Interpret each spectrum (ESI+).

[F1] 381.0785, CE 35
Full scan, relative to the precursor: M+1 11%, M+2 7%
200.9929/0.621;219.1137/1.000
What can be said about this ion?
Likely inorganic or metal-containing ion. A better scan would help confirm this. Observed at 780 s.

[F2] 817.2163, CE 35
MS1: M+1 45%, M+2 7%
287.1344/1.000 "C10H23O9+";288.1209/0.195 "C13H20O7+•"
Which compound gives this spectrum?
Tentative composition C38H41O20+. A better scan would help confirm this. Observed at 2174 s.
Possible structures (probability): COc1cc(C=CC(=O)OCC2OC(OCC3OC(Oc4cc5c(O)cc(O)cc5[o+]c4-c4ccc(O)c(O)c4)C(O)C(O)C3O)C(O)C(O)C2O)cc(OC)c1O as [M]+, p=0.17 | COc1cc(C=CC(=O)OCC2OC(Oc3ccc(-c4oc5cc(O)cc(O)c5c(=O)c4OC4OC(CO)C(O)C(O)C4O)cc3)C(O)C(O)C2O)cc(OC)c1O as [M+H]+, p=0.06 | COc1cc(C=CC(=O)OCC2OC(OC3C(Oc4c(-c5ccc(O)cc5)oc5cc(O)cc(O)c5c4=O)OC(CO)C(O)C3O)C(O)C(O)C2O)cc(OC)c1O as [M+H]+, p=0.03 | Alatanin 1, COc1cc(C=CC(=O)OC2C(COC3OC(CO)C(O)C(O)C3O)OC(Oc3cc4c(O)cc(O)cc4[o+]c3-c3ccc(O)c(O)c3)C(O)C2O)cc(OC)c1O as [M]+, p=0.03 | COc1cc(C=CC(=O)OC2C(CO)OC(OCC3OC(Oc4cc5c(O)cc(O)cc5[o+]c4-c4ccc(O)c(O)c4)C(O)C(O)C3O)C(O)C2O)cc(OC)c1O as [M]+, p=0.03 | other, p=0.68

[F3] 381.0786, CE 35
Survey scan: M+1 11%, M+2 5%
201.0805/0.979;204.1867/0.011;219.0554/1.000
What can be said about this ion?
Likely inorganic or metal-containing ion. A better scan would help confirm this. Observed at 779 s.

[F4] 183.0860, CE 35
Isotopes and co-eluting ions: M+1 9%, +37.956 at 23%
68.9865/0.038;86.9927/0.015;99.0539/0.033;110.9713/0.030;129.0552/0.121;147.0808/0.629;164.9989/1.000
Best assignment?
Tentative composition C6H15O6+. Much of the strong signal is not assigned to this ion. Observed at 762 s.

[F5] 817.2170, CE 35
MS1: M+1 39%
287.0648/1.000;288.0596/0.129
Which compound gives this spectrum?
Tentative composition C38H41O20+. A better scan would help confirm this. Much of the strong signal is not assigned to this ion. Observed at 2178 s.

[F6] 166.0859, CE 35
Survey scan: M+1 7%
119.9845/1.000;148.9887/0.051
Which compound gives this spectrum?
Tentative composition C9H12NO2+. A better scan would help confirm this. Much of the strong signal is not assigned to this ion. Observed at 1713 s.

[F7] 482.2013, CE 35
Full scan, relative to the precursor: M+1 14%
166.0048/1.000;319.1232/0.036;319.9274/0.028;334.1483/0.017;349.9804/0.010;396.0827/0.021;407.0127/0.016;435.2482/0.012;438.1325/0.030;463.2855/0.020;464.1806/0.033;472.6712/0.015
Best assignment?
Candidate ion formulas, none certain: C23H32NO10+, score 0.41. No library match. Observed at 1740 s.

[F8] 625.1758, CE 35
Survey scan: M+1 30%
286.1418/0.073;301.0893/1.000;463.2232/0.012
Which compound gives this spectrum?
Tentative composition C28H33O16+. A better scan would help confirm this. Observed at 2054 s.

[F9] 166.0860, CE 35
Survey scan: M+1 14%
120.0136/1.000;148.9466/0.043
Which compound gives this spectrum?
Tentative composition C9H12NO2+. Much of the strong signal is not assigned to this ion. Observed at 1746 s.

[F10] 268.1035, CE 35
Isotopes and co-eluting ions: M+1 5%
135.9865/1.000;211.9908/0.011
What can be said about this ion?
Tentative composition C10H14N5O4+. A better scan would help confirm this. Much of the strong signal is not assigned to this ion. Observed at 1467 s.

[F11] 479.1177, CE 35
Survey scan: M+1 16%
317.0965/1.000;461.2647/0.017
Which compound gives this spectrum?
Tentative composition C22H23O12+. Possibly formed in the source. Much of the strong signal is not assigned to this ion. Observed at 2193 s.

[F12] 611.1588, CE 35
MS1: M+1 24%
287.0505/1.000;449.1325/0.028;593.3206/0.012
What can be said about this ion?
Tentative composition C27H31O16+. A better scan would help confirm this. Observed at 1939 s.

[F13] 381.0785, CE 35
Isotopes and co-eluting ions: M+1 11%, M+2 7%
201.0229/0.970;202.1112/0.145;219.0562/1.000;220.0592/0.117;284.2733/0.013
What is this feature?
Likely inorganic or metal-containing ion. A better scan would help confirm this. Observed at 781 s.

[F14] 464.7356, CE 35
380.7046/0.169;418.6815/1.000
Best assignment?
Likely inorganic or metal-containing ion. A better scan would help confirm this. Observed at 682 s.

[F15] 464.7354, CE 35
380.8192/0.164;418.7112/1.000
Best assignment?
Likely inorganic or metal-containing ion. A better scan would help confirm this. Observed at 680 s.

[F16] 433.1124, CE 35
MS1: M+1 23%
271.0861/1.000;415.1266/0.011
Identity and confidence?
Tentative composition C21H21O10+. A better scan would help confirm this. Much of the strong signal is not assigned to this ion. Observed at 2677 s.

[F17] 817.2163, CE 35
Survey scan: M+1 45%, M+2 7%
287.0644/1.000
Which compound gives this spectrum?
Tentative composition C38H41O20+. A better scan would help confirm this. Much of the strong signal is not assigned to this ion. Observed at 2173 s.

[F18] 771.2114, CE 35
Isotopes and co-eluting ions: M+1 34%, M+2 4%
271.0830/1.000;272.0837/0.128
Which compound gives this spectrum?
Tentative composition C37H39O18+. A better scan would help confirm this. Observed at 2283 s.

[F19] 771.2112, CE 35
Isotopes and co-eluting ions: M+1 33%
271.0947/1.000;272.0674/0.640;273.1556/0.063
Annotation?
Tentative composition C37H39O18+. A better scan would help confirm this. Observed at 2290 s.

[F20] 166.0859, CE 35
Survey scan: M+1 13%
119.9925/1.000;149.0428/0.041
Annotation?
Tentative composition C9H12NO2+. A better scan would help confirm this. Much of the strong signal is not assigned to this ion. Observed at 1744 s.

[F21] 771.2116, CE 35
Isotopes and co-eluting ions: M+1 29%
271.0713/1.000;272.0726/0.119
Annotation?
Tentative composition C37H39O18+. A better scan would help confirm this. Much of the strong signal is not assigned to this ion. Observed at 2285 s.

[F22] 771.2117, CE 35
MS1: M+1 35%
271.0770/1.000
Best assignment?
Tentative composition C37H39O18+. A better scan would help confirm this. Observed at 2284 s.

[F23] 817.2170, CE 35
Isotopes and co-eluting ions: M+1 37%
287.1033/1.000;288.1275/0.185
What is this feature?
Tentative composition C38H41O20+. A better scan would help confirm this. Much of the strong signal is not assigned to this ion. Observed at 2180 s.

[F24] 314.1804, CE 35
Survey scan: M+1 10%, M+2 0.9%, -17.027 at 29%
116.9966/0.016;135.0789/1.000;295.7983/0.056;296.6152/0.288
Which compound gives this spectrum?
Tentative composition C12H28NO8+. Another ion of the same compound would help confirm this. Observed at 1865 s.

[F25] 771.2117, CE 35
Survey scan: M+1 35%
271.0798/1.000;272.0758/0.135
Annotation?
Tentative composition C37H39O18+. A better scan would help confirm this. Observed at 2284 s.

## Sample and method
Listed for the study as a whole: Petroselinum crispum, blank sample
Instrument: LTQ-FT (Thermo Fisher Scientific)
This injection: cultivar: Paramount; tissue: shoot; organism: Petroselinum crispum; treatment: cultivation shelf grown
Study: LC-MS analysis of parsley
Repository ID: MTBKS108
